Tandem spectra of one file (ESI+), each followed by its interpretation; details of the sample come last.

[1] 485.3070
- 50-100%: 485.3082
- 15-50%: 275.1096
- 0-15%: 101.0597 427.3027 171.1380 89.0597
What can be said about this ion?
Ion C24H46NaO8+, likely [M+Na]+ of C24H46O8; structure open. Estimated probability 0.80. Retention 7.3 min.
Structure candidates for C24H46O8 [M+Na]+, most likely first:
CCCCCCCCCCCCCC(=O)OCCOCCOCCOCCOCC(=O)O (in silico) (11%)
something else (89%)
Annotated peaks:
89.0597 = C4H9O2+
101.0597 = C5H9O2+
171.1380 = C10H19O2+
275.1096 = C10H20NaO7+
427.3027 = C22H44NaO6+
485.3082 = C24H46NaO8+ (precursor)

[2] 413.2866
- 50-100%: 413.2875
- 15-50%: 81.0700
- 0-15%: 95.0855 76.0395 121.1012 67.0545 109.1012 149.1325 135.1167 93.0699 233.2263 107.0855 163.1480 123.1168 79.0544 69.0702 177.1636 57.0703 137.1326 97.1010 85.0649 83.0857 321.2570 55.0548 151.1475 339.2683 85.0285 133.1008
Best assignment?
Tentative composition C21H42NaO6+. Another ion of the same compound would help confirm this. Estimated probability 0.56. Retention 7.3 min.
Annotated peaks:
55.0548 = C4H7+
57.0703 = C4H9+
67.0545 = C5H7+
69.0702 = C5H9+
79.0544 = C6H7+
81.0700 = C6H9+
83.0857 = C6H11+
85.0285 = C4H5O2+
85.0649 = C5H9O+
93.0699 = C7H9+
95.0855 = C7H11+
97.1010 = C7H13+
107.0855 = C8H11+
109.1012 = C8H13+
121.1012 = C9H13+
123.1168 = C9H15+
135.1167 = C10H15+
137.1326 = C10H17+
149.1325 = C11H17+
151.1475 = C11H19+
163.1480 = C12H19+
177.1636 = C13H21+
413.2875 = C21H42NaO6+ (precursor)

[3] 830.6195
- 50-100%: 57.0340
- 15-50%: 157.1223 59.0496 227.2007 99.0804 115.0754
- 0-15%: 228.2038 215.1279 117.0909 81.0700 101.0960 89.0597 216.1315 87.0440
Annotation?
Tentative composition C42H88NO14+. Estimated probability 0.56. Retention 7.3 min.
Structure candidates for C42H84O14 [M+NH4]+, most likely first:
C=CCOCC(C)OCC(C)OCC(C)OCC(C)OCC(C)OCC(C)OCC(C)OCC(C)OCC(C)OCC(C)OCC(C)OCC(C)OCC(C)O (in silico) (8%)
C=CCOC(C)COC(C)COC(C)COC(C)COC(C)COC(C)COC(C)COC(C)COC(C)COC(C)COC(C)COC(C)COC(C)CO (in silico) (5%)
something else (87%)
Annotated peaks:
57.0340 = C3H5O+
59.0496 = C3H7O+
81.0700 = C6H9+
87.0440 = C4H7O2+
89.0597 = C4H9O2+
99.0804 = C6H11O+
101.0960 = C6H13O+
115.0754 = C6H11O2+
117.0909 = C6H13O2+
157.1223 = C9H17O2+
215.1279 = C11H19O4+
227.2007 = C14H27O2+

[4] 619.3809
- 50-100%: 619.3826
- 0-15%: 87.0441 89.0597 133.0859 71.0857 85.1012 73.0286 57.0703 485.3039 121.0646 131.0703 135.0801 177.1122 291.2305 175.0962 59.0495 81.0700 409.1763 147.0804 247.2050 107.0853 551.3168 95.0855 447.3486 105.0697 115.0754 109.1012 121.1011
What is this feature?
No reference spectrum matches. Formula candidates: C35H55O9+ (97% of fragment height). Fragments with one fitting formula: 131.0703 C6H11O3+, 121.1011 C9H13+, 121.0646 C8H9O+, 115.0754 C6H11O2+, 109.1012 C8H13+, 107.0853 C8H11+, 105.0697 C8H9+, 95.0855 C7H11+, 89.0597 C4H9O2+, 87.0441 C4H7O2+, 85.1012 C6H13+, 81.0700 C6H9+, 73.0286 C3H5O2+, 71.0857 C5H11+, 59.0495 C3H7O+, 57.0703 C4H9+. Often a marker: 89.0597 (polyethylene glycol unit); isomers are possible. Retention 7.3 min.

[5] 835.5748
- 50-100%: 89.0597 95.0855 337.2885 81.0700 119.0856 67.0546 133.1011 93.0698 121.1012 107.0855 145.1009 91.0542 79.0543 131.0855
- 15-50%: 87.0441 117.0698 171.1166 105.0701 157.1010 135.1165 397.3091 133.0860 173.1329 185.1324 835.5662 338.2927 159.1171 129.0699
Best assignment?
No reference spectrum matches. No formula scored well. Fragments with one fitting formula: 173.1329 C13H17+, 171.1166 C13H15+, 159.1171 C12H15+, 157.1010 C12H13+, 145.1009 C11H13+, 135.1165 C10H15+, 131.0855 C10H11+, 129.0699 C10H9+, 121.1012 C9H13+, 119.0856 C9H11+, 117.0698 C9H9+, 107.0855 C8H11+, 105.0701 C8H9+, 95.0855 C7H11+, 93.0698 C7H9+, 91.0542 C7H7+, 89.0597 C4H9O2+, 87.0441 C4H7O2+, 81.0700 C6H9+, 79.0543 C6H7+, 67.0546 C5H7+. Often a marker: 91.0542 (benzyl or tropylium), 89.0597 (polyethylene glycol unit); isomers are possible. Retention 7.3 min.

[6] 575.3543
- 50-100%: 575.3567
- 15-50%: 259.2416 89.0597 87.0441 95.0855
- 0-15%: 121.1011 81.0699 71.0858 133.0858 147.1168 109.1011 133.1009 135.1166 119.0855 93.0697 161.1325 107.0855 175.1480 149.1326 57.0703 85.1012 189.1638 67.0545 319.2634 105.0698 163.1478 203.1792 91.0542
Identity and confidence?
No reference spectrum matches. Formula candidates: C28H51N2O10+ (100% of fragment height); C26H56O11P+ (100% of fragment height). Fragments with one fitting formula: 163.1478 C12H19+, 161.1325 C12H17+, 149.1326 C11H17+, 147.1168 C11H15+, 135.1166 C10H15+, 121.1011 C9H13+, 119.0855 C9H11+, 109.1011 C8H13+, 107.0855 C8H11+, 105.0698 C8H9+, 95.0855 C7H11+, 93.0697 C7H9+, 91.0542 C7H7+, 89.0597 C4H9O2+, 87.0441 C4H7O2+, 85.1012 C6H13+, 81.0699 C6H9+, 71.0858 C5H11+, 67.0545 C5H7+, 57.0703 C4H9+. Often a marker: 91.0542 (benzyl or tropylium), 89.0597 (polyethylene glycol unit); isomers are possible. Retention 7.3 min.

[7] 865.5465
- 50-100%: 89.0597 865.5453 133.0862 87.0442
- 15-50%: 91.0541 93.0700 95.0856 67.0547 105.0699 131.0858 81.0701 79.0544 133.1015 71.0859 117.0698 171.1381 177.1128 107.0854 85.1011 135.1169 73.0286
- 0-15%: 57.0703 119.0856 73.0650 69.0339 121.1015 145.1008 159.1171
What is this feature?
Ion C42H82NaO16+, likely [M+Na]+ of C42H82O16; structure open. Another ion of the same compound would help confirm this. Estimated probability 0.83. Retention 7.4 min.
Annotated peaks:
57.0703 = C4H9+
67.0547 = C5H7+
69.0339 = C4H5O+
71.0859 = C5H11+
73.0286 = C3H5O2+
73.0650 = C4H9O+
79.0544 = C6H7+
81.0701 = C6H9+
85.1011 = C6H13+
87.0442 = C4H7O2+
89.0597 = C4H9O2+
91.0541 = C7H7+
93.0700 = C7H9+
95.0856 = C7H11+
105.0699 = C8H9+
107.0854 = C8H11+
117.0698 = C9H9+
119.0856 = C9H11+
121.1015 = C9H13+
131.0858 = C10H11+
135.1169 = C10H15+
145.1008 = C11H13+
159.1171 = C12H15+
171.1381 = C10H19O2+
177.1128 = C8H17O4+
865.5453 = C42H82NaO16+ (precursor)

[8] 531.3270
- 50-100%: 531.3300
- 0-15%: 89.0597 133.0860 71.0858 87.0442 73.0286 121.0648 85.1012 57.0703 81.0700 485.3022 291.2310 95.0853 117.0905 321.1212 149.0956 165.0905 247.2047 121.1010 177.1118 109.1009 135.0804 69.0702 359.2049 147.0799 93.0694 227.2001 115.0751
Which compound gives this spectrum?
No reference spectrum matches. No formula scored well. Fragments with one fitting formula: 135.0804 C9H11O+, 121.1010 C9H13+, 121.0648 C8H9O+, 115.0751 C6H11O2+, 109.1009 C8H13+, 95.0853 C7H11+, 93.0694 C7H9+, 89.0597 C4H9O2+, 87.0442 C4H7O2+, 85.1012 C6H13+, 81.0700 C6H9+, 73.0286 C3H5O2+, 71.0858 C5H11+, 69.0702 C5H9+, 57.0703 C4H9+. Often a marker: 89.0597 (polyethylene glycol unit); isomers are possible. Retention 7.4 min.

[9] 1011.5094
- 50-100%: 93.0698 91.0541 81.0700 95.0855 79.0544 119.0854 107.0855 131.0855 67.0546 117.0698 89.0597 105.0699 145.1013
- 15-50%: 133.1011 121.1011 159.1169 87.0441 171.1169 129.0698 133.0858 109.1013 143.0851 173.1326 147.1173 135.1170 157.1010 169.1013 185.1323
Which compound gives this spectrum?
Tentative composition C49H80NaO20+. Another ion of the same compound would help confirm this. Estimated probability 0.71. Retention 7.4 min.
Annotated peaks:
67.0546 = C5H7+
79.0544 = C6H7+
81.0700 = C6H9+
87.0441 = C4H7O2+
89.0597 = C4H9O2+
91.0541 = C7H7+
93.0698 = C7H9+
95.0855 = C7H11+
105.0699 = C8H9+
107.0855 = C8H11+
109.1013 = C8H13+
117.0698 = C9H9+
119.0854 = C9H11+
121.1011 = C9H13+
129.0698 = C10H9+
131.0855 = C10H11+
135.1170 = C10H15+
143.0851 = C11H11+
145.1013 = C11H13+
147.1173 = C11H15+
157.1010 = C12H13+
159.1169 = C12H15+
169.1013 = C13H13+
171.1169 = C13H15+
173.1326 = C13H17+
185.1323 = C14H17+

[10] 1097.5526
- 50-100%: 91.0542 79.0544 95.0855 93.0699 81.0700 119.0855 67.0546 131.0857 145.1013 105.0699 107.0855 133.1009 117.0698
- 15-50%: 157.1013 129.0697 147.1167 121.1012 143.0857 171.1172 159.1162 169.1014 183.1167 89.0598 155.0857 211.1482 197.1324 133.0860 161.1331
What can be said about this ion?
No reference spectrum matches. No formula scored well. Fragments with one fitting formula: 171.1172 C13H15+, 169.1014 C13H13+, 161.1331 C12H17+, 159.1162 C12H15+, 157.1013 C12H13+, 155.0857 C12H11+, 147.1167 C11H15+, 145.1013 C11H13+, 143.0857 C11H11+, 131.0857 C10H11+, 129.0697 C10H9+, 121.1012 C9H13+, 119.0855 C9H11+, 117.0698 C9H9+, 107.0855 C8H11+, 105.0699 C8H9+, 95.0855 C7H11+, 93.0699 C7H9+, 91.0542 C7H7+, 89.0598 C4H9O2+, 81.0700 C6H9+, 79.0544 C6H7+, 67.0546 C5H7+. Often a marker: 91.0542 (benzyl or tropylium), 89.0598 (polyethylene glycol unit); isomers are possible. Retention 7.4 min.

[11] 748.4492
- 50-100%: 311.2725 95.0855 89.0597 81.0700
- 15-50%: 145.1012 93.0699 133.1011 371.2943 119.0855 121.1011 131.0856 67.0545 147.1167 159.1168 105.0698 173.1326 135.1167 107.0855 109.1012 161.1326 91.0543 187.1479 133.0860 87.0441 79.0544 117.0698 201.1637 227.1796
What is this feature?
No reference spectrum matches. Formula candidates: C37H66NO14+ (100% of fragment height). Fragments with one fitting formula: 173.1326 C13H17+, 161.1326 C12H17+, 159.1168 C12H15+, 147.1167 C11H15+, 145.1012 C11H13+, 135.1167 C10H15+, 131.0856 C10H11+, 121.1011 C9H13+, 119.0855 C9H11+, 117.0698 C9H9+, 109.1012 C8H13+, 107.0855 C8H11+, 105.0698 C8H9+, 95.0855 C7H11+, 93.0699 C7H9+, 91.0543 C7H7+, 89.0597 C4H9O2+, 87.0441 C4H7O2+, 81.0700 C6H9+, 79.0544 C6H7+, 67.0545 C5H7+. Often a marker: 91.0543 (benzyl or tropylium), 89.0597 (polyethylene glycol unit); isomers are possible. Retention 7.4 min.

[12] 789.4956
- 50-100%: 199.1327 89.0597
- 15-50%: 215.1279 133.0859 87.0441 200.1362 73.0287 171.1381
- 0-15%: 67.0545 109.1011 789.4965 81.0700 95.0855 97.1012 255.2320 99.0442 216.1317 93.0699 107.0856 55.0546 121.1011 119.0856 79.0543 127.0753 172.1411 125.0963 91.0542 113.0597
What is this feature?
Ion C39H74NaO14+, likely [M+Na]+ of C39H74O14; structure open. Another ion of the same compound would help confirm this. Estimated probability 0.78. Retention 7.4 min.
Annotated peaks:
55.0546 = C4H7+
67.0545 = C5H7+
73.0287 = C3H5O2+
79.0543 = C6H7+
81.0700 = C6H9+
87.0441 = C4H7O2+
89.0597 = C4H9O2+
91.0542 = C7H7+
93.0699 = C7H9+
95.0855 = C7H11+
97.1012 = C7H13+
99.0442 = C5H7O2+
107.0856 = C8H11+
109.1011 = C8H13+
113.0597 = C6H9O2+
119.0856 = C9H11+
121.1011 = C9H13+
125.0963 = C8H13O+
127.0753 = C7H11O2+
171.1381 = C10H19O2+
199.1327 = C11H19O3+
215.1279 = C11H19O4+
255.2320 = C16H31O2+
789.4965 = C39H74NaO14+ (precursor)

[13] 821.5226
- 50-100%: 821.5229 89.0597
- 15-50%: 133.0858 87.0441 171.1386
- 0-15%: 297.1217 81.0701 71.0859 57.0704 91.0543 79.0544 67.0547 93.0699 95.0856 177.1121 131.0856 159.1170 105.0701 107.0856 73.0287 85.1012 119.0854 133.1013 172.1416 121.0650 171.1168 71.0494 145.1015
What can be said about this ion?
[M+Na]+ of C40H78O15; a weak lead is CCCCCCCC(=O)OCCOCCOCCOCCOCCOCCOCCOCCOCCOCCOCCOCCOC(=O)CCCCCCC or something close to it. Another ion of the same compound would help confirm this. Estimated probability 0.51. Retention 7.4 min.
Annotated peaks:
57.0704 = C4H9+
67.0547 = C5H7+
71.0494 = C4H7O+
71.0859 = C5H11+
73.0287 = C3H5O2+
79.0544 = C6H7+
81.0701 = C6H9+
85.1012 = C6H13+
87.0441 = C4H7O2+
89.0597 = C4H9O2+
91.0543 = C7H7+
93.0699 = C7H9+
95.0856 = C7H11+
105.0701 = C8H9+
107.0856 = C8H11+
119.0854 = C9H11+
121.0650 = C8H9O+
131.0856 = C10H11+
145.1015 = C11H13+
159.1170 = C12H15+
171.1168 = C13H15+
171.1386 = C10H19O2+
177.1121 = C8H17O4+
821.5229 = C40H78NaO15+ (precursor)

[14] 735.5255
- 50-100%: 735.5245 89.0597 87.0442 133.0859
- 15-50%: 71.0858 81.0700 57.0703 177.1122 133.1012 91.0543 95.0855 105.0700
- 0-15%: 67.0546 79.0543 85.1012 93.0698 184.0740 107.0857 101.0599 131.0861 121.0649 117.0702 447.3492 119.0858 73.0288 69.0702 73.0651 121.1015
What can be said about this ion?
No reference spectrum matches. Formula candidates: C39H75O12+ (96% of fragment height); C40H71N4O8+ (100% of fragment height). The first would be C39H74O12 as [M+H]+. Assuming C39H75O12+: fragments: 177.1122 C8H17O4+, 131.0861 C10H11+, 121.1015 C9H13+, 121.0649 C8H9O+, 119.0858 C9H11+, 117.0702 C9H9+, 107.0857 C8H11+, 105.0700 C8H9+, 101.0599 C5H9O2+, 95.0855 C7H11+, 93.0698 C7H9+, 91.0543 C7H7+, 89.0597 C4H9O2+, 87.0442 C4H7O2+, 85.1012 C6H13+, 81.0700 C6H9+, 79.0543 C6H7+, 73.0651 C4H9O+, 73.0288 C3H5O2+, 71.0858 C5H11+, 69.0702 C5H9+, 67.0546 C5H7+, 57.0703 C4H9+. Retention 7.4 min.

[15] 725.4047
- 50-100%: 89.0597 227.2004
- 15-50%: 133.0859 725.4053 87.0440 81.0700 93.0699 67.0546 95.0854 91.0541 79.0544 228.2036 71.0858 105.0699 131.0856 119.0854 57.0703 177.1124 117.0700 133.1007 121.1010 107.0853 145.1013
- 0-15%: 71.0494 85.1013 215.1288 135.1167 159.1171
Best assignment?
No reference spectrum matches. No formula scored well. Fragments with one fitting formula: 159.1171 C12H15+, 145.1013 C11H13+, 135.1167 C10H15+, 131.0856 C10H11+, 121.1010 C9H13+, 119.0854 C9H11+, 117.0700 C9H9+, 107.0853 C8H11+, 105.0699 C8H9+, 95.0854 C7H11+, 93.0699 C7H9+, 91.0541 C7H7+, 89.0597 C4H9O2+, 87.0440 C4H7O2+, 85.1013 C6H13+, 81.0700 C6H9+, 79.0544 C6H7+, 71.0858 C5H11+, 71.0494 C4H7O+, 67.0546 C5H7+, 57.0703 C4H9+. Often a marker: 91.0541 (benzyl or tropylium), 89.0597 (polyethylene glycol unit); isomers are possible. Retention 7.4 min.

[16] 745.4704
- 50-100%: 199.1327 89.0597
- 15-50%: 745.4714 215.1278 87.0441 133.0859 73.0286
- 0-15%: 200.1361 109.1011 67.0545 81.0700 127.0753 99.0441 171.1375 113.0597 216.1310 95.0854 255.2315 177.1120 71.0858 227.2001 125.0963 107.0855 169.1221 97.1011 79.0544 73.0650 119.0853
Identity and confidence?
Ion C37H70NaO13+, likely [M+Na]+ of C37H70O13; structure open. Another ion of the same compound would help confirm this. Estimated probability 0.78. Retention 7.4 min.
Annotated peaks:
67.0545 = C5H7+
71.0858 = C5H11+
73.0286 = C3H5O2+
73.0650 = C4H9O+
79.0544 = C6H7+
81.0700 = C6H9+
87.0441 = C4H7O2+
89.0597 = C4H9O2+
95.0854 = C7H11+
97.1011 = C7H13+
99.0441 = C5H7O2+
107.0855 = C8H11+
109.1011 = C8H13+
113.0597 = C6H9O2+
119.0853 = C9H11+
125.0963 = C8H13O+
127.0753 = C7H11O2+
169.1221 = C10H17O2+
171.1375 = C10H19O2+
177.1120 = C8H17O4+
199.1327 = C11H19O3+
215.1278 = C11H19O4+
227.2001 = C14H27O2+
255.2315 = C16H31O2+
745.4714 = C37H70NaO13+ (precursor)

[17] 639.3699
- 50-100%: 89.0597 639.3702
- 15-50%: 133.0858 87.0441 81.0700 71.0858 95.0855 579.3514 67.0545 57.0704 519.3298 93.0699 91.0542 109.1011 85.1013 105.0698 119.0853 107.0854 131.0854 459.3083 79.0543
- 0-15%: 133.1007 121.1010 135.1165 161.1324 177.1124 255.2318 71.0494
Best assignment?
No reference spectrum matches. Formula candidates: C32H56NaO11+ (100% of fragment height). Mass differences fit C6H12O6 to 459.3083. Fragments with one fitting formula: 161.1324 C12H17+, 135.1165 C10H15+, 131.0854 C10H11+, 121.1010 C9H13+, 119.0853 C9H11+, 109.1011 C8H13+, 107.0854 C8H11+, 105.0698 C8H9+, 95.0855 C7H11+, 93.0699 C7H9+, 91.0542 C7H7+, 89.0597 C4H9O2+, 87.0441 C4H7O2+, 85.1013 C6H13+, 81.0700 C6H9+, 79.0543 C6H7+, 71.0858 C5H11+, 71.0494 C4H7O+, 67.0545 C5H7+, 57.0704 C4H9+. Often a marker: 91.0542 (benzyl or tropylium), 89.0597 (polyethylene glycol unit); isomers are possible. Retention 7.4 min.

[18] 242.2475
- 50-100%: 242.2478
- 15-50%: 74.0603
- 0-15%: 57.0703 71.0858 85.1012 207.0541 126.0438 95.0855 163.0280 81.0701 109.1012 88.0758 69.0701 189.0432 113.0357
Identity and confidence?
Ion C15H32NO+, likely [M+H]+ of C15H31NO; structure open. Estimated probability 0.89. Retention 7.4 min.
Annotated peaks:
57.0703 = C4H9+
69.0701 = C5H9+
71.0858 = C5H11+
74.0603 = C3H8NO+
81.0701 = C6H9+
85.1012 = C6H13+
88.0758 = C4H10NO+
95.0855 = C7H11+
109.1012 = C8H13+
242.2478 = C15H32NO+ (precursor)

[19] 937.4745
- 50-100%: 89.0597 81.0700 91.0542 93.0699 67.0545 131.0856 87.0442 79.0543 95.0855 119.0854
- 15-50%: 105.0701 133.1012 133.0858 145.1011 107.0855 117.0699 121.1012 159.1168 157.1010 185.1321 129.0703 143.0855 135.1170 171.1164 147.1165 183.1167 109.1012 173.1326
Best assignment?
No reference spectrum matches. No formula scored well. Fragments with one fitting formula: 173.1326 C13H17+, 171.1164 C13H15+, 159.1168 C12H15+, 157.1010 C12H13+, 147.1165 C11H15+, 145.1011 C11H13+, 143.0855 C11H11+, 135.1170 C10H15+, 131.0856 C10H11+, 129.0703 C10H9+, 121.1012 C9H13+, 119.0854 C9H11+, 117.0699 C9H9+, 109.1012 C8H13+, 107.0855 C8H11+, 105.0701 C8H9+, 95.0855 C7H11+, 93.0699 C7H9+, 91.0542 C7H7+, 89.0597 C4H9O2+, 87.0442 C4H7O2+, 81.0700 C6H9+, 79.0543 C6H7+, 67.0545 C5H7+. Often a marker: 91.0542 (benzyl or tropylium), 89.0597 (polyethylene glycol unit); isomers are possible. Retention 7.4 min.

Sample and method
Sample origin: Homo sapiens
Instrument: Q Exactive
Study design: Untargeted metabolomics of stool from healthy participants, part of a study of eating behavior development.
This injection: material: stool; extract: ethanol-water (9:1); clinical group: healthy; method: C18 RP-UHPLC, Q Exactive, positive mode
Dataset: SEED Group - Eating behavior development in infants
